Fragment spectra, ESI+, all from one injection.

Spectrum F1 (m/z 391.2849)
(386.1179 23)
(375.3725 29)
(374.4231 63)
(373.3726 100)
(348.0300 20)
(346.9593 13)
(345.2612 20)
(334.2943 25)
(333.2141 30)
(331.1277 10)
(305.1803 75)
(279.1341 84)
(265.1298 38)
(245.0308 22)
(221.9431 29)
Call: Ion formula probably C24H39O4+. This scan alone may not settle the call. Much of the strong signal is not assigned to this ion. RT 72.0 min.

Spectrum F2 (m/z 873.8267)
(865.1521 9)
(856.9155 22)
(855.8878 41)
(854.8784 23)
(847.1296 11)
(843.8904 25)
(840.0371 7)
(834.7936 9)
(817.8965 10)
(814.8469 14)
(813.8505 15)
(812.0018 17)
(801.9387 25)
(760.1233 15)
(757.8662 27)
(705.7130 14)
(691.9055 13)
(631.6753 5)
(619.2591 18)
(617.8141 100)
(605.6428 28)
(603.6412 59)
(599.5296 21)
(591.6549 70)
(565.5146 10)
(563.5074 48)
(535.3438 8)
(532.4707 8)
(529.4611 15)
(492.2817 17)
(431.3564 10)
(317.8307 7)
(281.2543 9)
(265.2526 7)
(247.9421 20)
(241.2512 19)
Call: Ion formula probably C57H109O5+. RT 72.8 min.

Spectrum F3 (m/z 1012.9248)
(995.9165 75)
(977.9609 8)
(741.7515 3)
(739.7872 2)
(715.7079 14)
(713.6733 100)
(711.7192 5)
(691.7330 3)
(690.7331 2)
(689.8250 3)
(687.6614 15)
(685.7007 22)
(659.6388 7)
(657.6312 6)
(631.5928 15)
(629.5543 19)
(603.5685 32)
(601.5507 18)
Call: The ion is C65H122NO6+. This scan alone may not settle the call. RT 72.8 min.

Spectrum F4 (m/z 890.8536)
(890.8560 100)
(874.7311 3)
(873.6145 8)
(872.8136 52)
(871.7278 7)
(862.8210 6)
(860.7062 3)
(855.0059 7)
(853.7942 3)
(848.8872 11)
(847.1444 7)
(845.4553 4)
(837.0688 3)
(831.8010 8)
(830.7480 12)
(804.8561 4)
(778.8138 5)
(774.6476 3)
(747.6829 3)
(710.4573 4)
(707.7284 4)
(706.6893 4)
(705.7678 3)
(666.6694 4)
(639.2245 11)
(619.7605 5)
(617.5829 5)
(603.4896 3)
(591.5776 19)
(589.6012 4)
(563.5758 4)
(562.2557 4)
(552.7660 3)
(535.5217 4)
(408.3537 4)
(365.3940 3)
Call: Ion formula probably C57H112NO5+. RT 73.0 min.

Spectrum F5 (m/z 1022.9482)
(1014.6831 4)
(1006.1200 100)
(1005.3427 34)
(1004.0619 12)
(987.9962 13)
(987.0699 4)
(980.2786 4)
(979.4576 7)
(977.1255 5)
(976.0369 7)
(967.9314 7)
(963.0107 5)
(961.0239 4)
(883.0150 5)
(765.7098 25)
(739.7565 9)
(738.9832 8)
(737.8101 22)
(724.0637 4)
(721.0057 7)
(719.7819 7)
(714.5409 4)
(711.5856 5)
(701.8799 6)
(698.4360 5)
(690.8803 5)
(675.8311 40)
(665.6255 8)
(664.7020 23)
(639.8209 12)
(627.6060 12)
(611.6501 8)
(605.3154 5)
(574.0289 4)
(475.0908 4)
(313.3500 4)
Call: Ion formula probably C67H124NO5+. This ion alone may not settle the call. RT 73.6 min.

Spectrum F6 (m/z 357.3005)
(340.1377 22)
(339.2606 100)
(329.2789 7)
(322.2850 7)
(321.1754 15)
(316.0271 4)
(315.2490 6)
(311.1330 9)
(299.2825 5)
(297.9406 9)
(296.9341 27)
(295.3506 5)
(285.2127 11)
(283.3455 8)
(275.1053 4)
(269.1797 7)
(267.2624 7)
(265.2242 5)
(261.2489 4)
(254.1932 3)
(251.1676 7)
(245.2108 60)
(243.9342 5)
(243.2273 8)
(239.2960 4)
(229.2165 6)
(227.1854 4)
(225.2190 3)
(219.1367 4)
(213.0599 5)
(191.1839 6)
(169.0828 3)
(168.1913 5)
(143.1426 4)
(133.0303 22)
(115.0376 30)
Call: Ion formula probably C21H41O4+. Much of the strong signal is not assigned to this ion. RT 74.0 min.

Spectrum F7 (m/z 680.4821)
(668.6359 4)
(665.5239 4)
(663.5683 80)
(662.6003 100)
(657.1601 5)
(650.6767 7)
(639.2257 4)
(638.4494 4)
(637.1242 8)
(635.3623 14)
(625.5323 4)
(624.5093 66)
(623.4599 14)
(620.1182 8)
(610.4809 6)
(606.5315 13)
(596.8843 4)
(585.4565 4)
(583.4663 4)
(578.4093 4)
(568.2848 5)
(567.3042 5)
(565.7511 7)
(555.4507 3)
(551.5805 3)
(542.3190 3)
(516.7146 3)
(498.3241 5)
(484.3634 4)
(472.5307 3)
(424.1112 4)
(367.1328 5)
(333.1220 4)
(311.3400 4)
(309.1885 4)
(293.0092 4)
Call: Ion formula probably C42H67NO4P+. This ion alone may not settle the call. RT 74.1 min.

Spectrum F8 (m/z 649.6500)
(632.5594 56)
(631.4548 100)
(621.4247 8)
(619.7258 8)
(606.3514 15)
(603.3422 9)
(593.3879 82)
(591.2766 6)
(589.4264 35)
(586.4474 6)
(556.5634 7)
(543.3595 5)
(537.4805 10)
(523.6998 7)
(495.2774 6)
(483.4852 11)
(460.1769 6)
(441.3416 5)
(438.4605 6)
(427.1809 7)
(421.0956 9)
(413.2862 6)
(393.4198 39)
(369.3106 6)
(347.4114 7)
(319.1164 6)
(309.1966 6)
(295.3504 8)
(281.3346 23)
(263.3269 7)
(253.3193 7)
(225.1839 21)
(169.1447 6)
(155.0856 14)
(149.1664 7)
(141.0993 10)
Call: Small ions: 169.1447 C8H17N4+, 155.0856 C12H11+. RT 74.4 min.

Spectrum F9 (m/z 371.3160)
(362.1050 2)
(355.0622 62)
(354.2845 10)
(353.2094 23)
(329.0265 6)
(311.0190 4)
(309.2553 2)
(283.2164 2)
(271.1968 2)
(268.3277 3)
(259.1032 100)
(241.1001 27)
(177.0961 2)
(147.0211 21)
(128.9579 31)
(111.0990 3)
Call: The ion is C22H43O4+. This scan alone may not settle the call. Much of the strong signal is not assigned to this ion. RT 74.6 min.

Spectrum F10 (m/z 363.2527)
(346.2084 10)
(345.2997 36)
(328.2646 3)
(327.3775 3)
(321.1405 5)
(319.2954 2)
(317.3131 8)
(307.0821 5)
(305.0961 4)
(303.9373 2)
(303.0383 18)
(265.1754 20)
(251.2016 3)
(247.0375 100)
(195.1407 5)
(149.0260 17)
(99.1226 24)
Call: Ion formula probably C22H35O4+. This scan alone may not settle the call. Much of the strong signal is not assigned to this ion. RT 75.0 min.

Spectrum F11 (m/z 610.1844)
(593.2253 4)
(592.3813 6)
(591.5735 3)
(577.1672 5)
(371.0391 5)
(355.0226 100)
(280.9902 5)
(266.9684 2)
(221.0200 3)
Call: Reads as siloxane background ion. This scan alone may not settle the call. RT 76.5 min.

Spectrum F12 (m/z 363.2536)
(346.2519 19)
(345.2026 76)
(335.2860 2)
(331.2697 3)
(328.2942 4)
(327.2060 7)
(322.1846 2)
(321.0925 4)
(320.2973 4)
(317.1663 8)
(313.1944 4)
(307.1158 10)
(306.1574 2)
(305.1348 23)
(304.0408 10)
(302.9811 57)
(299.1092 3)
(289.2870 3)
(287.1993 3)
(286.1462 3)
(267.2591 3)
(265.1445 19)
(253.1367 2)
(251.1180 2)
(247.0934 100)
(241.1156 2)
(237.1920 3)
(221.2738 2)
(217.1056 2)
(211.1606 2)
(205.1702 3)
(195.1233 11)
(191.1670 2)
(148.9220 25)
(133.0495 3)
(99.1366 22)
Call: Ion formula probably C22H35O4+. Much of the strong signal is not assigned to this ion. RT 78.2 min.

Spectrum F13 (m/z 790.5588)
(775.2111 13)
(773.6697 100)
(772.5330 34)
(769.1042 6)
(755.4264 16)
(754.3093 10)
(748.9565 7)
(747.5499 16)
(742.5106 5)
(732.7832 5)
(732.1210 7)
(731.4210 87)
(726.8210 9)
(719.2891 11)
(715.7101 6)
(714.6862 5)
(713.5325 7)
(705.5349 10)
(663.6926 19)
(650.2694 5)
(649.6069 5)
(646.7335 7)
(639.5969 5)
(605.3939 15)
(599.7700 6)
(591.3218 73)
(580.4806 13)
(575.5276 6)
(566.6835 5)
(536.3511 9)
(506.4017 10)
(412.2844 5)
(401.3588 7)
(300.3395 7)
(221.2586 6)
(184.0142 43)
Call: The ion is C42H81NO10P+. This scan alone may not settle the call. RT 80.6 min.

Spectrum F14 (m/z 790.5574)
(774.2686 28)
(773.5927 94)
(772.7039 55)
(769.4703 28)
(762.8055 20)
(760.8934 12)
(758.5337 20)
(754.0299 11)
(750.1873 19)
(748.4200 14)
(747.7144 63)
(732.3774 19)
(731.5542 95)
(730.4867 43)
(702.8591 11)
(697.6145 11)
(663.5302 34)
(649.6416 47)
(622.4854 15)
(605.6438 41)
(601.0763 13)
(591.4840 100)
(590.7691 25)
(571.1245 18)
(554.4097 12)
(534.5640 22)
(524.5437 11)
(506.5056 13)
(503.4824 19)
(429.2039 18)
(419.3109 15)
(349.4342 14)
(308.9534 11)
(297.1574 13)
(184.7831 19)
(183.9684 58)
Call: The ion is C42H81NO10P+. This scan alone may not settle the call. RT 81.7 min.

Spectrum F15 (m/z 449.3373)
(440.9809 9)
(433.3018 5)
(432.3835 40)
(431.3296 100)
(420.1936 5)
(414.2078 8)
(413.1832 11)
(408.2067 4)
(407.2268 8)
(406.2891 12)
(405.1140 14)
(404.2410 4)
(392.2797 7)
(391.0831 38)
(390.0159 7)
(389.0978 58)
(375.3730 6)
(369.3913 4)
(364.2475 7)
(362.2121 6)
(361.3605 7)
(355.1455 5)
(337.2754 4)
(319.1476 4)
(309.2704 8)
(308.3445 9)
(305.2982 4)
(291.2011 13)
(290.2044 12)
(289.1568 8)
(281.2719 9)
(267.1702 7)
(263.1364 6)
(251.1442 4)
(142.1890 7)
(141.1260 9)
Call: Ion formula probably C26H45N2O4+. RT 85.4 min.

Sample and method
Organism or sample type: Homo sapiens
Instrument: LTQ Orbitrap Velos
Preparation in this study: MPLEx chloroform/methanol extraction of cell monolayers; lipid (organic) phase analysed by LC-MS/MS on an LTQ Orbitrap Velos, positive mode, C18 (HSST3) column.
Run details: method: lipidomics LC-MS/MS, positive mode, C18 column, LTQ Orbitrap Velos; time: 0 h; treatment: mock infection; strain: Calu-3; material: cultured lung cells, lipid extract; extract: MPLEx chloroform/methanol, organic phase (lipids)
Dataset: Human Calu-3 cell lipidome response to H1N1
